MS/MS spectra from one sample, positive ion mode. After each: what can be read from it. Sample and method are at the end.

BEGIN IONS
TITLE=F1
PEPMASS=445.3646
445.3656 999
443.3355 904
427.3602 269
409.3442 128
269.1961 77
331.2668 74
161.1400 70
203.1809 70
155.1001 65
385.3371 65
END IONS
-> Ion formula probably C29H49O3+. Elutes at 6.6 min.

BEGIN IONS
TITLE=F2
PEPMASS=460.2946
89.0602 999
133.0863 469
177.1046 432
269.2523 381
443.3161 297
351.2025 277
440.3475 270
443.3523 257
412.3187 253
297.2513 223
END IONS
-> Fragments with one fitting formula: 89.0602 C4H9O2+. Elutes at 7.1 min.

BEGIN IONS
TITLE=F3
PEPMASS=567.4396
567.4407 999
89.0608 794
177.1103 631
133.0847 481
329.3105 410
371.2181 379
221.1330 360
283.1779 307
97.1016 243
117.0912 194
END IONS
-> Fragments with one fitting formula: 97.1016 C7H13+, 89.0608 C4H9O2+. Elutes at 7.2 min.

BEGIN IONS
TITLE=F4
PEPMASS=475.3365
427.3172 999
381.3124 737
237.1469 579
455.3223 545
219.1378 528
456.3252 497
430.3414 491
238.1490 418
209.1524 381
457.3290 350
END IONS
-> Losses from the precursor: H2O to 457.3290. Candidate ion formulas, none certain: C24H47N2O7+ 0.30. Elutes at 6.4 min.

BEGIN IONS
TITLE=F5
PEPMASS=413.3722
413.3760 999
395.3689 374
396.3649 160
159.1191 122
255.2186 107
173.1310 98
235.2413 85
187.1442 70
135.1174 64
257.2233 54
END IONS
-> Ion formula probably C29H49O+. This scan alone may not settle the call. Elutes at 6.8 min.

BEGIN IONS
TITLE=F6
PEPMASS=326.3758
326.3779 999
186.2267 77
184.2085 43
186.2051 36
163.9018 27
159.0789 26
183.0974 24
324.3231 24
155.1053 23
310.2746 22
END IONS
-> Ion formula probably C22H48N+. Elutes at 6.4 min.

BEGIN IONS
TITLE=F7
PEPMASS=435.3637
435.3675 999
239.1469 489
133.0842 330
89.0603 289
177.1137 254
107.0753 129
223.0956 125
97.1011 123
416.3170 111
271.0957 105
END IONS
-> Likely formula C24H50O6 ([M+H]+, ion C24H51O6+). Elutes at 7.3 min.

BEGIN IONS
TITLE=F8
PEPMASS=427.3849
324.3259 999 C21H42NO+
325.3291 286
427.3875 267 precursor
297.2033 24
277.2879 22
326.3305 21
187.0663 19
180.1866 18
88.0775 17
95.0882 17
END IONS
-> Tentatively carboxymethyl-dimethyl-[3-(octadecanoylamino)propyl]azanium, CCCCCCCCCCCCCCCCCC(=O)NCCC[N+](C)(C)CC(=O)[O-] or a related isomer (C25H50N2O3, [M+H]+). Estimated probability 0.66. Elutes at 6.4 min.
Possible structures for C25H50N2O3 [M+H]+ (probability): carboxymethyl-dimethyl-[3-(octadecanoylamino)propyl]azanium, CCCCCCCCCCCCCCCCCC(=O)NCCC[N+](C)(C)CC(=O)[O-], p=0.66 | CC(C)CCCCCCCCCCCCCCC(=O)NCCC[N+](C)(C)CC(=O)[O-], p=0.06 | none of these, p=0.28

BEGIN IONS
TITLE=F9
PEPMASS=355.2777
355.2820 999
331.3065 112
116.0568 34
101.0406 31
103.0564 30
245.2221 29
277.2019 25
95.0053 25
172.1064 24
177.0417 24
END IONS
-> Ion formula probably C21H39O4+. This scan alone may not settle the call. Elutes at 6.6 min.

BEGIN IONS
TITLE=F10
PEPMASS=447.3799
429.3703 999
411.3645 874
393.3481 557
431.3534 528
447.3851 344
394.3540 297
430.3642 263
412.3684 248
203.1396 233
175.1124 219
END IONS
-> Ion formula probably C29H51O3+. Elutes at 7.1 min.

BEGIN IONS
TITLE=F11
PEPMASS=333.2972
151.0970 999 C6H15O4+
133.0886 195
333.2991 127 precursor
89.0579 78
107.0414 66
111.1212 60
183.0363 60
331.0559 59
152.0975 57
89.0427 56
END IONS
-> Likely formula C19H40O4 ([M+H]+, ion C19H41O4+). Estimated probability 0.83. Elutes at 6.8 min.
Possible structures for C19H40O4 [M+H]+ (probability): 2-[2-(2-tridecoxyethoxy)ethoxy]ethanol, CCCCCCCCCCCCCOCCOCCOCCO, p=0.43 | 2-[2-(2-tridecan-2-yloxyethoxy)ethoxy]ethanol, CCCCCCCCCCCC(C)OCCOCCOCCO, p=0.04 | 2-[2-(2-tridecan-6-yloxyethoxy)ethoxy]ethanol, CCCCCCCC(CCCCC)OCCOCCOCCO, p=0.03 | none of these, p=0.50

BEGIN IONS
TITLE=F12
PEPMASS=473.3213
455.3143 999 C29H43O4+ loss of H2O
427.3177 939 C28H43O3+ loss of CH2O2
456.3159 444
381.3121 372 C27H41O+ loss of C2H4O4
209.1548 279 C13H21O2+
471.2951 257
428.3194 227
219.1372 213 C14H19O2+
457.3211 195
382.3099 185
END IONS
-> Ion formula probably C29H45O5+. Estimated probability 0.61. Elutes at 6.4 min.

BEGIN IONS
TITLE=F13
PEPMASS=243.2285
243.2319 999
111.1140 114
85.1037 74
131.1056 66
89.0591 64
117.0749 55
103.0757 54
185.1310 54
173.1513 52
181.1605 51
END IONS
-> Ion formula probably C15H31O2+. This scan alone may not settle the call. Elutes at 7.3 min.

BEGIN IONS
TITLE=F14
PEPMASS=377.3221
195.1222 999 C8H19O5+
377.3237 749 precursor
133.0811 314
265.1435 112
341.3064 94 C21H41O3+ loss of 2 H2O
195.0917 92
196.1311 86
107.0710 79 C4H11O3+
209.1948 77
183.2149 76
END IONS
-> Likely formula C21H44O5 ([M+H]+, ion C21H45O5+). Estimated probability 0.83. Elutes at 6.7 min.
Possible structures for C21H44O5 [M+H]+ (probability): 2-[2-[2-(2-tridecoxyethoxy)ethoxy]ethoxy]ethanol, CCCCCCCCCCCCCOCCOCCOCCOCCO, p=0.38 | 2-[2-[2-(2-tridecan-6-yloxyethoxy)ethoxy]ethoxy]ethanol, CCCCCCCC(CCCCC)OCCOCCOCCOCCO, p=0.06 | 2-[2-[2-(2-tridecan-7-yloxyethoxy)ethoxy]ethoxy]ethanol, CCCCCCC(CCCCCC)OCCOCCOCCOCCO, p=0.05 | 2-[2-[2-(2-tridecan-5-yloxyethoxy)ethoxy]ethoxy]ethanol, CCCCCCCCC(CCCC)OCCOCCOCCOCCO, p=0.04 | none of these, p=0.47

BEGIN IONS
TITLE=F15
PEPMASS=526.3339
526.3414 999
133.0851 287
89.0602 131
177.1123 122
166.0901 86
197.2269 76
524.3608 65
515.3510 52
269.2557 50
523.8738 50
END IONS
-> Fragments with one fitting formula: 89.0602 C4H9O2+. Elutes at 7.0 min.

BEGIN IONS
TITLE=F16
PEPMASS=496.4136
479.3942 999 C26H55O7+ loss of NH3
496.4207 614 precursor
480.4032 521
133.0864 290
197.2274 124 C14H29+
309.1740 78
480.3450 75
169.0858 72 C9H13O3+
283.1699 72
103.0403 70 C4H7O3+
END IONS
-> Ion formula probably C26H58NO7+. The call may need more than this one scan. Estimated probability 0.61. Elutes at 7.3 min.
Possible structures for C26H54O7 [M+NH4]+ (probability): 3,6,9,12,15,18-Hexaoxadotriacontan-1-ol, CCCCCCCCCCCCCCOCCOCCOCCOCCOCCOCCO, p=0.20 | none of these, p=0.80

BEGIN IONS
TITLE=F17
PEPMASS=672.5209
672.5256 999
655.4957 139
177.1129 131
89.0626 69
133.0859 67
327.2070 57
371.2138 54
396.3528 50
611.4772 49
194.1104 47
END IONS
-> Ion formula probably C34H74NO11+. Elutes at 7.2 min.

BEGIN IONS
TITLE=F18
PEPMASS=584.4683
584.4698 999 precursor
567.4465 321 C30H63O9+ loss of NH3
89.0614 126 C4H9O2+
371.2248 122 C16H35O9+
133.0847 103 C6H13O3+
177.1213 103
568.4537 73
523.4164 70 C28H59O8+ loss of C2H7NO
569.4540 65
366.0737 62
END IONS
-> Ion formula probably C30H66NO9+. The call may need more than this one scan. Estimated probability 0.60. Elutes at 7.2 min.
Possible structures for C30H62O9 [M+NH4]+ (probability): CCCCCCCCCCCCCCOCCOCCOCCOCCOCCOCCOCCOCCO, p=0.23 | none of these, p=0.77

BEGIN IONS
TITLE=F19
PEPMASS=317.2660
299.2566 999 C18H35O3+ loss of H2O
225.2231 221 C15H29O+ loss of C3H8O3
207.2116 220 C15H27+
95.0869 196 C7H11+
300.2628 192
125.1360 158
243.2321 152 C15H31O2+ loss of C3H6O2
97.1059 104
123.1190 102
83.0853 56 C6H11+
END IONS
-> Probably MG 15:0, C18H36O4, as [M+H]+. Estimated probability 0.78. Elutes at 6.6 min.

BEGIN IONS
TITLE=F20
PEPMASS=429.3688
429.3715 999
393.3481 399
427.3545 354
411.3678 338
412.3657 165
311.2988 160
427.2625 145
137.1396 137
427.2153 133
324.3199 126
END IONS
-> Ion formula probably C29H49O2+. Elutes at 6.6 min.

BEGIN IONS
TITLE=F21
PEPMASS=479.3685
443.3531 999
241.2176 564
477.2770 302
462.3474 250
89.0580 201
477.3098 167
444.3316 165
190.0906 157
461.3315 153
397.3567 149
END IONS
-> Ion formula probably C29H51O5+. Elutes at 6.5 min.

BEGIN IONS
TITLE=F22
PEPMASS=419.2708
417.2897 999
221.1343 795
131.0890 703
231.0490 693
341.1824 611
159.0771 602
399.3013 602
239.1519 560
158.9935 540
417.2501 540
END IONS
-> Ion formula probably C23H40NaO5+. Another ion of the same compound would help confirm this. Elutes at 6.5 min.

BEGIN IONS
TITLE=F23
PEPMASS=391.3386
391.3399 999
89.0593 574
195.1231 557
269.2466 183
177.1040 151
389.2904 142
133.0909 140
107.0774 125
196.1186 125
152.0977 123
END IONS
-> Fragments with one fitting formula: 89.0593 C4H9O2+. Candidate ion formulas, none certain: C22H47O5+ 0.11. Elutes at 7.3 min.

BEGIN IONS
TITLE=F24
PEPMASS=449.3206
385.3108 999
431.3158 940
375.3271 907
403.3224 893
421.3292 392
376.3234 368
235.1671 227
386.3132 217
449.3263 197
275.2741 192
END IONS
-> Losses from the precursor: H2O to 431.3158, CH2O2 to 403.3224, CH2O2 + H2O to 385.3108, C2H2O3 to 375.3271. Elutes at 6.6 min.

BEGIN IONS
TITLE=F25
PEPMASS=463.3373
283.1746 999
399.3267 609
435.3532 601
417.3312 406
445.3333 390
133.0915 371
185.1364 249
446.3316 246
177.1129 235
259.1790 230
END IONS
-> Ion formula probably C28H47O5+. Some main peaks are unassigned, so the spectrum may be mixed. Elutes at 6.8 min.

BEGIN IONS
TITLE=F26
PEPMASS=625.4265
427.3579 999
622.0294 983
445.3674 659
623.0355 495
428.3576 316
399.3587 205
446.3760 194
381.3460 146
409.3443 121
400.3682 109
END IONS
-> Losses from the precursor: C6H12O6 to 445.3674. Elutes at 6.9 min.

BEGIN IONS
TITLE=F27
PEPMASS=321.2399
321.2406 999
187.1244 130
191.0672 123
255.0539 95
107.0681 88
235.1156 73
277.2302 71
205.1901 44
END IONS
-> Ion formula probably C18H34NaO3+. Another ion of the same compound would help confirm this. Elutes at 6.5 min.

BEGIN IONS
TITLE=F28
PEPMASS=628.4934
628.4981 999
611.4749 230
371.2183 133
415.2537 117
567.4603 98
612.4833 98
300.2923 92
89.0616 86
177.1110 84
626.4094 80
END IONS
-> Ion formula probably C32H70NO10+. The call may need more than this one scan. Elutes at 7.2 min.

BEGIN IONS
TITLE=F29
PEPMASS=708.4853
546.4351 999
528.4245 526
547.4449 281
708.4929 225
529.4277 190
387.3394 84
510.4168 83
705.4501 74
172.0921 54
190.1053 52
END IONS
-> Losses from the precursor: C6H10O5 to 546.4351, C6H12O6 to 528.4245. Elutes at 6.9 min.

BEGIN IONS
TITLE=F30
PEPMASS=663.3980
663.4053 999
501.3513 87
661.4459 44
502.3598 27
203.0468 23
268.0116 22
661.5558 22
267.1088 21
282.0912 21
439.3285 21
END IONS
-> Losses from the precursor: C6H10O5 to 501.3513. Elutes at 6.5 min.

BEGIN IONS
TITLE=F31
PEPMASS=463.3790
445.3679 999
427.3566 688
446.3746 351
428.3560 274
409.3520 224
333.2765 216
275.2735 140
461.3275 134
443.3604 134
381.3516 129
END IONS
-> Losses from the precursor: 3 H2O to 409.3520. Candidate ion formulas, none certain: C29H51O4+ 0.67. Under C29H51O4+: assigned ions: 445.3679 C29H49O3+, 427.3566 C29H47O2+, 381.3516 C28H45+, 333.2765 C22H37O2+, 275.2735 C20H35+. Elutes at 6.6 min.

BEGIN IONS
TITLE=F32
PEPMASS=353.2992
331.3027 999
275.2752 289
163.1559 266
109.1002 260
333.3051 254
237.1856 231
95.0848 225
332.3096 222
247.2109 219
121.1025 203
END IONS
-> Fragments with one fitting formula: 163.1559 C6H19N4O+, 121.1025 C9H13+. Elutes at 7.0 min.

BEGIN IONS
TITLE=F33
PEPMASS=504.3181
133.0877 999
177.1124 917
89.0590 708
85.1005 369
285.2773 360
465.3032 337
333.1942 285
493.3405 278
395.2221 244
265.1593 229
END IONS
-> Fragments with one fitting formula: 89.0590 C4H9O2+, 85.1005 C6H13+. Elutes at 7.1 min.

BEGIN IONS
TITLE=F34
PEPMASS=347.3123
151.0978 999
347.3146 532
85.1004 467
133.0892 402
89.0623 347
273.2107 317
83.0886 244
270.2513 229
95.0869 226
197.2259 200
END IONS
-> Likely formula C20H42O4 ([M+H]+, ion C20H43O4+). Elutes at 7.3 min.

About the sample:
Source: Staphylococcus aureus
Mass spectrometer: maXis
Preparation in this study: Mouse samples and SA113 culture extracts (EtOAc/CHCl3 or MeOH) analysed by LC-MS on a maXis qTOF instrument.
This injection: strain: SA113; extract: methanol
Data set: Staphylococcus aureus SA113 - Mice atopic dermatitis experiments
